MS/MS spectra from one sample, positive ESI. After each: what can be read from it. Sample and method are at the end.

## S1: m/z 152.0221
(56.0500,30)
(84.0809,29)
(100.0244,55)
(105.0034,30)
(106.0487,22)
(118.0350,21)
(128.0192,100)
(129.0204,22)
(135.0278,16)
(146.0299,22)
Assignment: Precursor loses H2S to 118.0350. Formula: undetermined. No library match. RT = 0.3 min

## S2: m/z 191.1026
(72.0811,12) [C4H10N+]
(74.0603,38) [C3H8NO+]
(82.0653,15) [C5H8N+]
(84.0809,13) [C5H10N+]
(101.0598,13) [C5H9O2+ (C2H6N2O2 lost)]
(120.0656,12) [C4H10NO3+ (C3H5NO lost)]
(128.0707,100) [C6H10NO2+ (CH5NO2 lost)]
(128.9508,13)
(146.9614,12)
(173.0921,12) [C7H13N2O3+ (H2O lost)]
Assignment: Tentatively 2,6-diaminopimelic acid, NC(CCCC(N)C(=O)O)C(=O)O (C7H14N2O4, [M+H]+). Likely class: Carboxylic acids and derivatives. RT = 0.3 min.
Possible structures for C7H14N2O4 [M+H]+ (probability): 2,6-diaminopimelic acid, NC(CCCC(N)C(=O)O)C(=O)O, p=66%; other, p=34%

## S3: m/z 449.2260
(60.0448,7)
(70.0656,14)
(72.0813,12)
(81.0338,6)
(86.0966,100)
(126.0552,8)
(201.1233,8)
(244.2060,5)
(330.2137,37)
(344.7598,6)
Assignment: Low-mass fragments fit 126.0552 C6H8NO2+, 86.0966 C5H12N+, 81.0338 C5H5O+, 72.0813 C4H10N+, 70.0656 C4H8N+, 60.0448 C2H6NO+. Formula: undetermined. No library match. RT = 0.7 min

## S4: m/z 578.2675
(60.0449,34) [C2H6NO+]
(84.0444,21) [C4H6NO+]
(86.0966,100) [C5H12N+]
(173.1287,69) [C8H17N2O2+]
(201.1238,35) [C9H17N2O3+]
(231.0972,13) [C9H15N2O5+]
(241.0817,35) [C10H13N2O5+]
(310.1042,29) [C13H16N3O6+]
(328.1136,55) [C13H18N3O7+]
(346.1227,23)
Assignment: Ion C23H40N5O12+, likely [M+H]+ of C23H39N5O12; structure open. RT = 0.7 min.
Possible structures for C23H39N5O12 [M+H]+ (probability): CCC(C)C(NC(=O)C(CO)NC(=O)C(CCC(=O)O)NC(=O)C(N)CCC(=O)O)C(=O)NC(C(=O)O)C(C)O (in silico), p=10%; other, p=90%

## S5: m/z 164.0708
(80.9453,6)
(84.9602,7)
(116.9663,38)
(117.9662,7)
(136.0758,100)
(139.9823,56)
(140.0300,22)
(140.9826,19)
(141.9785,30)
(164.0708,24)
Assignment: The ion is C9H10NO2+. Another ion of the same compound would help confirm this. Much of the strong signal is not assigned to this ion. RT = 0.9 min

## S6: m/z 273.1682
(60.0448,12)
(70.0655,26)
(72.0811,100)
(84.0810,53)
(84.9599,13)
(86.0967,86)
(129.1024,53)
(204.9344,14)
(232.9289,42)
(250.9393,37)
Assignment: Low-mass fragments fit 129.1024 C6H13N2O+, 86.0967 C5H12N+, 84.0810 C5H10N+, 72.0811 C4H10N+, 70.0655 C4H8N+, 60.0448 C2H6NO+. Formula: undetermined. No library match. RT = 1.0 min

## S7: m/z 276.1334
(84.0445,23) [C4H6NO+]
(86.0966,25) [C5H12N+]
(120.0810,47) [C8H10N+]
(132.0811,28) [C9H10N+]
(144.0811,50) [C10H10N+]
(159.0920,100) [C10H11N2+]
(166.0867,28) [C9H12NO2+]
(170.0603,29) [C11H8NO+]
(230.1395,24)
(259.1068,53) [C14H15N2O3+ (NH3 lost)]
Assignment: [M+H]+ of C14H17N3O3; a weak lead is tryptophylalanine, CC(NC(=O)C(N)Cc1c[nH]c2ccccc12)C(=O)O or something close to it. RT = 1.0 min.
Possible structures for C14H17N3O3 [M+H]+ (probability): tryptophylalanine, CC(NC(=O)C(N)Cc1c[nH]c2ccccc12)C(=O)O, p=63%; Alanyl-tryptophan, CC(N)C(=O)NC(Cc1c[nH]c2ccccc12)C(=O)O, p=4%; other, p=33%

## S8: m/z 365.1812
(86.0965,43) [C5H12N+]
(89.0710,17) [C3H9N2O+]
(120.0809,100) [C8H10N+]
(154.0980,31) [C7H12N3O+]
(155.0810,14) [C7H11N2O2+]
(166.0861,49) [C9H12NO2+]
(182.0920,13) [C8H12N3O2+]
(183.0760,12) [C8H11N2O3+]
(200.1036,25) [C8H14N3O3+]
(253.1956,29)
Assignment: [M+H]+ of C17H24N4O5; probably Gln-Ala-Phe, CC(NC(=O)C(N)CCC(N)=O)C(=O)NC(Cc1ccccc1)C(=O)O or a near isomer. Likely class: Polypeptides. RT = 1.2 min.
Possible structures for C17H24N4O5 [M+H]+ (probability): Gln-Ala-Phe, CC(NC(=O)C(N)CCC(N)=O)C(=O)NC(Cc1ccccc1)C(=O)O, p=71%; other, p=29%

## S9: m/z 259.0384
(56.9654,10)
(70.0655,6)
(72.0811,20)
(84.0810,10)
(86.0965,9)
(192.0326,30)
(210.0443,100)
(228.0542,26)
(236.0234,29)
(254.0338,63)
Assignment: Probably not a sample metabolite as such: calcium adduct ion, CaC11H11N2O3+. RT = 1.3 min

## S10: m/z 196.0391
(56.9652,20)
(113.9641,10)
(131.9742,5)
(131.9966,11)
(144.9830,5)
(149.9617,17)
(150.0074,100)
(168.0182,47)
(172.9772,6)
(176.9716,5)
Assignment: Probably not a sample metabolite as such: calcium adduct ion, CaC6H10N3O2+. RT = 1.4 min

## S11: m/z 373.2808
(70.0654,27) [C4H8N+]
(72.0811,13) [C4H10N+]
(84.0807,71) [C5H10N+]
(86.0964,54) [C5H12N+]
(101.1070,8) [C5H13N2+]
(129.1022,100) [C6H13N2O+]
(157.1338,7) [C8H17N2O+]
(185.1291,10) [C9H17N2O2+]
(197.1658,9) [C11H21N2O+]
(373.2828,23) [C18H37N4O4+ precursor]
Assignment: [M+H]+ of C18H36N4O4; a weak lead is Lys-Leu-Ile, CCC(C)C(NC(=O)C(CC(C)C)NC(=O)C(N)CCCCN)C(=O)O or something close to it. Likely class: Polypeptides. RT = 1.5 min

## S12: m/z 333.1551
(83.0605,15) [C4H7N2+]
(86.0966,47) [C5H12N+]
(101.0709,12) [C4H9N2O+]
(130.0649,25) [C9H8N+]
(137.0599,13) [C8H9O2+]
(187.1442,100)
(188.0703,32) [C11H10NO2+]
(188.1481,12)
(215.1397,12)
(315.1443,50) [C16H19N4O3+ (H2O lost)]
Assignment: The ion is C16H21N4O4+. Likely class: Carboxylic acids and derivatives. RT = 1.5 min

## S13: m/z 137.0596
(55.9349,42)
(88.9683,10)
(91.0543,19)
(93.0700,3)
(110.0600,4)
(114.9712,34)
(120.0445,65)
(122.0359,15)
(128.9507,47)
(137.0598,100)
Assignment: Best ion formula, uncertain: C8H9O2+. Much of the strong signal is not assigned to this ion. RT = 1.7 min

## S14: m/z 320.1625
(70.0655,39) [C4H8N+]
(75.0555,9) [C2H7N2O+]
(86.0966,49) [C5H12N+]
(104.0530,20)
(120.0812,7) [C8H10N+]
(143.1180,100) [C7H15N2O+]
(146.0615,7)
(150.0586,30)
(171.1124,12) [C8H15N2O2+]
(188.0710,8) [C11H10NO2+]
Assignment: Best ion formula, uncertain: C16H22N3O4+. RT = 1.8 min.
Possible structures for C16H21N3O4 [M+H]+ (probability): Pro-Gly-Phe, O=C(CNC(=O)C1CCCN1)NC(Cc1ccccc1)C(=O)O, p=13%; Phe-Pro-Gly, NC(Cc1ccccc1)C(=O)N1CCCC1C(=O)NCC(=O)O, p=8%; Gly-Pro-Phe, NCC(=O)N1CCCC1C(=O)NC(Cc1ccccc1)C(=O)O, p=6%; other, p=73%

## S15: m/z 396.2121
(74.0607,6) [C3H8NO+]
(84.0446,5) [C4H6NO+]
(86.0965,22) [C5H12N+]
(101.0710,9) [C4H9N2O+]
(136.0756,7) [C8H10NO+]
(143.1182,6) [C7H15N2O+]
(182.0806,5) [C9H12NO3+]
(187.1441,100) [C9H19N2O2+]
(215.1396,15) [C10H19N2O3+]
(333.9151,6)
Assignment: Ion C19H30N3O6+, likely [M+H]+ of C19H29N3O6; structure open. Likely class: Polypeptides. RT = 1.8 min.
Possible structures for C19H29N3O6 [M+H]+ (probability): Thr-Leu-Tyr, CC(C)CC(NC(=O)C(N)C(C)O)C(=O)NC(Cc1ccc(O)cc1)C(=O)O, p=27%; Thr-Ile-Tyr, CCC(C)C(NC(=O)C(N)C(C)O)C(=O)NC(Cc1ccc(O)cc1)C(=O)O, p=11%; other, p=62%

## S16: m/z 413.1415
(120.0659,13) [C4H10NO3+ from *NC(C(=O)O)C(C)O]
(136.0618,100) [C5H6N5+ protonated adenine]
(162.0411,84) [C6H4N5O+]
(253.1613,3)
(281.0994,78) [C10H13N6O4+ from *n1cnc2c(NC(=O)NC(C(=O)O)C(C)O)ncnc21]
(291.2500,4)
(362.7044,4)
Assignment: [M+H]+ of C15H20N6O8, probably N6-Threonylcarbamoyladenosine, CC(O)C(NC(=O)Nc1ncnc2c1ncn2C1OC(CO)C(O)C1O)C(=O)O. Likely class: Purine nucleosides. RT = 1.9 min.
Possible structures for C15H20N6O8 [M+H]+ (probability): N6-Threonylcarbamoyladenosine, CC(O)C(NC(=O)Nc1ncnc2c1ncn2C1OC(CO)C(O)C1O)C(=O)O, p=76%; other, p=24%

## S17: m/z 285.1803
(70.0655,9) [C4H8N+]
(72.0810,18) [C4H10N+]
(86.0964,33) [C5H12N+]
(116.0706,30) [C5H10NO2+]
(143.1179,8) [C7H15N2O+]
(199.0277,16)
(249.1591,16) [C14H21N2O2+ (2 H2O lost)]
(267.1685,15)
(281.0001,15)
(285.1808,100) [C14H25N2O4+ precursor]
Assignment: Best ion formula, uncertain: C14H25N2O4+. RT = 2.0 min

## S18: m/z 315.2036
(70.0654,37) [C4H8N+]
(72.0811,50) [C4H10N+]
(84.0810,28) [C5H10N+]
(86.0966,100) [C5H12N+]
(110.0716,7) [C5H8N3+]
(129.1025,22) [C6H13N2O+]
(149.0599,24) [C9H9O2+]
(175.1193,9) [C6H15N4O2+]
(232.9280,7)
(250.9394,7)
Assignment: Best ion formula, uncertain: C14H27N4O4+. RT = 2.1 min

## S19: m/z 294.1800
(70.0653,24) [C4H8N+]
(72.0811,45) [C4H10N+]
(84.0445,18) [C4H6NO+]
(84.0808,35) [C5H10N+]
(86.0965,100) [C5H12N+]
(129.1024,24) [C6H13N2O+]
(136.0757,53) [C8H10NO+]
(187.1078,15) [C8H15N2O3+]
(276.1707,30) [C15H22N3O2+ (H2O lost)]
(294.1805,47) [C15H24N3O3+ precursor]
Assignment: Ion C15H24N3O3+, likely [M+H]+ of C15H23N3O3; structure open. RT = 2.2 min

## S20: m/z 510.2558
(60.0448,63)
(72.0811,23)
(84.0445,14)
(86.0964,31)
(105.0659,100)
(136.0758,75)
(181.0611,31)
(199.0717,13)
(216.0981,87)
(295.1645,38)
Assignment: Low-mass fragments fit 136.0758 C8H10NO+, 105.0659 C3H9N2O2+, 86.0964 C5H12N+, 84.0445 C4H6NO+, 72.0811 C4H10N+, 60.0448 C2H6NO+. Formula: undetermined. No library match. RT = 2.4 min

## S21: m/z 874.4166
(70.0654,63) [C4H8N+]
(86.0964,31) [C5H12N+]
(102.0547,35) [C4H8NO2+]
(157.0607,24) [C6H9N2O3+]
(217.0831,20)
(230.1136,100) [C9H16N3O4+]
(259.0918,29) [C10H15N2O6+]
(286.1036,31)
(433.1558,26)
(546.2391,28)
Assignment: Ion C36H60N9O16+, likely [M+H]+ of C36H59N9O16; structure open. RT = 2.4 min

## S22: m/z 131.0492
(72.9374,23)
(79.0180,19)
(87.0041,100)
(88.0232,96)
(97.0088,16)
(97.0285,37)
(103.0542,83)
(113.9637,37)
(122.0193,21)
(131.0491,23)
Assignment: Precursor loses CO to 103.0542. Low-mass fragments fit 103.0542 C8H7+, 79.0180 C5H3O+. Formula: undetermined. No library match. RT = 2.5 min

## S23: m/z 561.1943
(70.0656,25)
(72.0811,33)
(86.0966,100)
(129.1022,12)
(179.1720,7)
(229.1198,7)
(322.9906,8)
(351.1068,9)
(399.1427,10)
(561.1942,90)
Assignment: Precursor loses C6H10O5 to 399.1427. Low-mass fragments fit 86.0966 C5H12N+, 72.0811 C4H10N+, 70.0656 C4H8N+. Formula: undetermined. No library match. RT = 2.6 min

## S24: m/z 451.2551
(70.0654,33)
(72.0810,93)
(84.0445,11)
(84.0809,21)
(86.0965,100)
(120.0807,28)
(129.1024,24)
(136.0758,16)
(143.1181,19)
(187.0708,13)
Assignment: Low-mass fragments fit 143.1181 C7H15N2O+, 136.0758 C8H10NO+, 129.1024 C6H13N2O+, 120.0807 C8H10N+, 86.0965 C5H12N+, 84.0809 C5H10N+, 84.0445 C4H6NO+, 72.0810 C4H10N+, 70.0654 C4H8N+. Candidate ion formulas, none certain: C22H35N4O6+ (score 0.19, explains 95%). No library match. RT = 2.6 min

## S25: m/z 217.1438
(55.0548,57) [C4H7+]
(57.0340,25) [C3H5O+]
(79.0544,30) [C6H7+]
(83.0857,46) [C6H11+]
(97.1013,100) [C7H13+]
(107.0857,37) [C8H11+]
(125.0962,58) [C8H13O+ (C3H8O3 lost)]
(176.9721,45)
(194.9828,25)
(217.1437,90) [C11H21O4+ precursor]
Assignment: Tentatively the lipid MG 8:0;O (C11H22O5, [M+H-H2O]+). RT = 2.7 min

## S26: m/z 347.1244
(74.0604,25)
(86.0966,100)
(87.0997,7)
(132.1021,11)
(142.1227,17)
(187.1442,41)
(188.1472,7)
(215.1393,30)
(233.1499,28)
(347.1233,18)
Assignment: Low-mass fragments fit 142.1227 C8H16NO+, 132.1021 C6H14NO2+, 86.0966 C5H12N+, 74.0604 C3H8NO+. Formula: undetermined. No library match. RT = 2.7 min

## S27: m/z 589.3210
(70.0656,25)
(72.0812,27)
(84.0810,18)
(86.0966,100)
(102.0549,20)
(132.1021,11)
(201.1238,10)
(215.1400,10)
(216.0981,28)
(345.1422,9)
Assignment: Low-mass fragments fit 132.1021 C6H14NO2+, 102.0549 C4H8NO2+, 86.0966 C5H12N+, 84.0810 C5H10N+, 72.0812 C4H10N+, 70.0656 C4H8N+. Formula: undetermined. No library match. RT = 2.8 min

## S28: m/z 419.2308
(70.0655,100) [C4H8N+]
(72.0811,69) [C4H10N+]
(84.0809,33) [C5H10N+]
(86.0966,68) [C5H12N+]
(113.0711,10) [C5H9N2O+]
(120.0809,37) [C8H10N+]
(129.1024,30) [C6H13N2O+]
(132.1020,9) [C6H14NO2+]
(165.0550,31) [C9H9O3+]
(263.1389,42) [C14H19N2O3+]
Assignment: Best ion formula, uncertain: C21H31N4O5+. RT = 2.9 min

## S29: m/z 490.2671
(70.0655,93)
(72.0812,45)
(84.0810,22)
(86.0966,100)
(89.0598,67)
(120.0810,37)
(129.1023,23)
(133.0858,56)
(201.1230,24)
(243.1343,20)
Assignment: Low-mass fragments fit 129.1023 C6H13N2O+, 120.0810 C8H10N+, 89.0598 C4H9O2+, 86.0966 C5H12N+, 84.0810 C5H10N+, 72.0812 C4H10N+, 70.0655 C4H8N+. Formula: undetermined. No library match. RT = 2.9 min

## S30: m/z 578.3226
(70.0655,100) [C4H8N+]
(72.0812,37) [C4H10N+]
(84.0810,10) [C5H10N+]
(86.0965,71) [C5H12N+]
(120.0810,9) [C8H10N+]
(129.1022,12) [C6H13N2O+]
(136.0757,67) [C8H10NO+]
(173.1295,8) [C8H17N2O2+]
(229.1555,96) [C11H21N2O3+]
(378.4061,8)
Assignment: Ion C28H44N5O8+, likely [M+H]+ of C28H43N5O8; structure open. Likely class: Polypeptides. RT = 2.9 min

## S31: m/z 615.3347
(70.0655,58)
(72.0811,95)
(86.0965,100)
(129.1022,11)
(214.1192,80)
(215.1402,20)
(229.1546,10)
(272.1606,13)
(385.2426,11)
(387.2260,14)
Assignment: Low-mass fragments fit 86.0965 C5H12N+, 72.0811 C4H10N+, 70.0655 C4H8N+. Formula: undetermined. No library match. RT = 3.0 min

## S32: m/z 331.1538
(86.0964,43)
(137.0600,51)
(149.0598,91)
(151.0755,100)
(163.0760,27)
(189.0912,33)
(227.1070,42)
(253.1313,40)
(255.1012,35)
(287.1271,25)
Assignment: Low-mass fragments fit 86.0964 C5H12N+. Formula: undetermined. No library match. RT = 3.0 min

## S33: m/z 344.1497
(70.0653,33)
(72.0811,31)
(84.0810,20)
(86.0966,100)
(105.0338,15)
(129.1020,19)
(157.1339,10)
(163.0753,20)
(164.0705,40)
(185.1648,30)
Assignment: Low-mass fragments fit 157.1339 C8H17N2O+, 86.0966 C5H12N+, 84.0810 C5H10N+, 72.0811 C4H10N+, 70.0653 C4H8N+. Formula: undetermined. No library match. RT = 3.0 min

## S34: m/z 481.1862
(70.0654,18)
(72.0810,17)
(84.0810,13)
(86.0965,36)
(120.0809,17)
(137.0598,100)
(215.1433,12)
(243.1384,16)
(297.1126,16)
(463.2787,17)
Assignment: Low-mass fragments fit 120.0809 C8H10N+, 86.0965 C5H12N+, 84.0810 C5H10N+, 72.0810 C4H10N+, 70.0654 C4H8N+. Formula: undetermined. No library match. RT = 3.2 min

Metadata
Source: Rattus norvegicus
Mass spectrometer: maXis
Study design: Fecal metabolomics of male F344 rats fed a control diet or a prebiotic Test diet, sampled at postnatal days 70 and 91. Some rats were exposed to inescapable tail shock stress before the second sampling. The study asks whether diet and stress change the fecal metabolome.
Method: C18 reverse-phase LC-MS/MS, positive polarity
Material: feces
Dataset: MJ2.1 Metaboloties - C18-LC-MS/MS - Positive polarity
Tags: MJ2.1 metabolites
